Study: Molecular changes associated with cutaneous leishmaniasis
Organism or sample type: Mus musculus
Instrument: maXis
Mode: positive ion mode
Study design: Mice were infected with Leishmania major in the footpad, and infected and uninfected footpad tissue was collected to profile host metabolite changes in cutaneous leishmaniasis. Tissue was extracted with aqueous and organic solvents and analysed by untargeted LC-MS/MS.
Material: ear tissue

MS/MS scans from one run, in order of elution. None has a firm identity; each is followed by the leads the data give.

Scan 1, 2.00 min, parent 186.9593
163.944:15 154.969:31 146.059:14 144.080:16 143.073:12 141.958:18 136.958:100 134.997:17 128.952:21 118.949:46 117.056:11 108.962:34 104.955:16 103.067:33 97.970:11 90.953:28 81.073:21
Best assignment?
Reads as inorganic or metal-containing ion. This scan alone may not settle the call. (p = 0.70)

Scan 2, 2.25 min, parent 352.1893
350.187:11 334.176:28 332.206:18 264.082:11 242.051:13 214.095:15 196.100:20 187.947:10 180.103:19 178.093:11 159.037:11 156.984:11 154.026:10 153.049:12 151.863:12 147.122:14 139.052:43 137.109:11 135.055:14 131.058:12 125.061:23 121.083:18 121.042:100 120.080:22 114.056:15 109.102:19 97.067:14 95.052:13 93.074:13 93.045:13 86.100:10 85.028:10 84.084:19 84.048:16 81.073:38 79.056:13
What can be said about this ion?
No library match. No confident formula. Low-mass fragments fit 125.061 C7H9O2+, 114.056 C5H8NO2+, 109.102 C8H13+, 93.045 C5H5N2+, 85.028 C4H5O2+, 79.056 C6H7+.

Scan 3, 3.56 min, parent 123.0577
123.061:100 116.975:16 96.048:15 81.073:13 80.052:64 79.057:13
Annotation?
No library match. No confident formula. Losses from the precursor: HCN to 96.048, HNCO to 80.052.

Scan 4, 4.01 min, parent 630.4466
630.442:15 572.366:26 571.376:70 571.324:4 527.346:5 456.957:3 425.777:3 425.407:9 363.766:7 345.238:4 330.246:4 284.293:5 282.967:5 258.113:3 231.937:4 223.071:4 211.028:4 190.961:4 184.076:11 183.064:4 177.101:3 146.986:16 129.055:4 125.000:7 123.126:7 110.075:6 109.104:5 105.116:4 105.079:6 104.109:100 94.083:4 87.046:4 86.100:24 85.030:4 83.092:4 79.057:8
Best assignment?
Ion formula probably C32H66NNaO7P+.

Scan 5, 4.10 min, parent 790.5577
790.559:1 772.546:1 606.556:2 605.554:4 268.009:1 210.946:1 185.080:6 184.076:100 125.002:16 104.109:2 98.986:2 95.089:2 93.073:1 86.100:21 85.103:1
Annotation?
A weak lead: PC 34:2;O2, C42H80NO10P, [M+H]+. (p = 0.62).
Assigned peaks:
184.076 = C12H10NO+
790.559 = precursor

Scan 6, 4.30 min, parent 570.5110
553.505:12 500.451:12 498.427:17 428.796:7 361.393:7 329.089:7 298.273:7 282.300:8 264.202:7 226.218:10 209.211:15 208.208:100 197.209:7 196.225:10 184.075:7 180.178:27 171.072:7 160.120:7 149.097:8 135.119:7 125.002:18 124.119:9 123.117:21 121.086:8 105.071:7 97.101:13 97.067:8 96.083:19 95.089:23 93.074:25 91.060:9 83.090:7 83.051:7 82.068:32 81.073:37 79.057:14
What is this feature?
Ion formula probably C34H68NO5+. Much of the strong signal is not assigned to this ion.

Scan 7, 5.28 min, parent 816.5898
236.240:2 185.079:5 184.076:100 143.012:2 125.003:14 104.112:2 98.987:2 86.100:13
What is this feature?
Ion formula probably C46H84NNaO7P+. Class: Glycerophospholipids. (p = 0.57).
Assigned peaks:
184.076 = C12H10NO+

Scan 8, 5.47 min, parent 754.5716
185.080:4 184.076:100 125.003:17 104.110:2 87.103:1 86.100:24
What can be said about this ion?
Ion formula probably C43H81NO7P+. (p = 0.66).
Assigned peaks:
184.076 = C12H10NO+

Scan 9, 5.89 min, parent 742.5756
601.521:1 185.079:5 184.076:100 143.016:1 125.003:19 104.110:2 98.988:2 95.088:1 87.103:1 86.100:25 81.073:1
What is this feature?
Probably PC O-34:3, C42H80NO7P, as [M+H]+. (p = 0.88).
Assigned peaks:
184.076 = C12H10NO+

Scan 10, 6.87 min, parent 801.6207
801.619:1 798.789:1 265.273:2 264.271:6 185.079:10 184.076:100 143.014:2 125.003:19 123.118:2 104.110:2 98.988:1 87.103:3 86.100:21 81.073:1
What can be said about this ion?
Ion formula probably C45H87NO8P+.

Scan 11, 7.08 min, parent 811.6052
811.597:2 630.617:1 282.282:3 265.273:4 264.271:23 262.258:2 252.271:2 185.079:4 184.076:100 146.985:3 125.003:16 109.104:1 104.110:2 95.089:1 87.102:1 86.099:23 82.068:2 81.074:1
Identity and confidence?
A weak lead: PC 38:4, C46H84NO8P, [M+H]+. The selected precursor is its M+1 isotope peak. (p = 0.67)

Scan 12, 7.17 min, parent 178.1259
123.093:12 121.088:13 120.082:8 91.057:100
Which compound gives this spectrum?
Ion formula probably C8H20NOS+. (p = 0.88).
Assigned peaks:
91.057 = C4H11S+ (loss of C4H9NO)

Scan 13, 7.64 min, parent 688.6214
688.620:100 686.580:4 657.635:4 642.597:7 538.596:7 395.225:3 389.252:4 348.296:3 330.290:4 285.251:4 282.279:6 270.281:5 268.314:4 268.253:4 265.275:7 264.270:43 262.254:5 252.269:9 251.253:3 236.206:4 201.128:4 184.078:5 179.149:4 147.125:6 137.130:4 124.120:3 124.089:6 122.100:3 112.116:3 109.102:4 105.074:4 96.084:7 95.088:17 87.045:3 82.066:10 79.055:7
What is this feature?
A weak lead: Cer 42:1;O3, C42H83NO4, [M+Na]+. (p = 0.58).
Assigned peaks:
79.055 = C6H7+
82.066 = C5H8N+
87.045 = C4H7O2+
109.102 = C8H13+
201.128 = C14H17O+
252.269 = C17H34N+
262.254 = C18H32N+
264.270 = C18H34N+
270.281 = C17H36NO+
282.279 = C18H36NO+
538.596 = C36H76NO+ (loss of C6H7NaO3)
688.620 = precursor

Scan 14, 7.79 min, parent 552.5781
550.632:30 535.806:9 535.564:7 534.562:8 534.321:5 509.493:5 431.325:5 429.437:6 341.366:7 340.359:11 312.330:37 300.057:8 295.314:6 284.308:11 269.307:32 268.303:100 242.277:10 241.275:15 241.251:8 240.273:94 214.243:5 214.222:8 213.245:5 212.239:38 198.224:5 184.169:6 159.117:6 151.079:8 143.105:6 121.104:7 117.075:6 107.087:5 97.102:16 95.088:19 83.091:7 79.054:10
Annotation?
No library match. No confident formula. Low-mass fragments fit 159.117 C12H15+, 97.102 C7H13+, 79.054 C6H7+.

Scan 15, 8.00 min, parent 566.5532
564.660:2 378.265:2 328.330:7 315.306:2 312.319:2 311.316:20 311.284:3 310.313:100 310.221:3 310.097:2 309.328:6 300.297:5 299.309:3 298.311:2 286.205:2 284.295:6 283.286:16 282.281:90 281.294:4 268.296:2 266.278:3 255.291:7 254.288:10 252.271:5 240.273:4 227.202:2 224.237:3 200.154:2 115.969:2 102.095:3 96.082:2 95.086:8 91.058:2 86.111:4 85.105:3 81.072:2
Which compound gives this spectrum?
Ion formula probably C36H72NO3+. This scan alone may not settle the call.
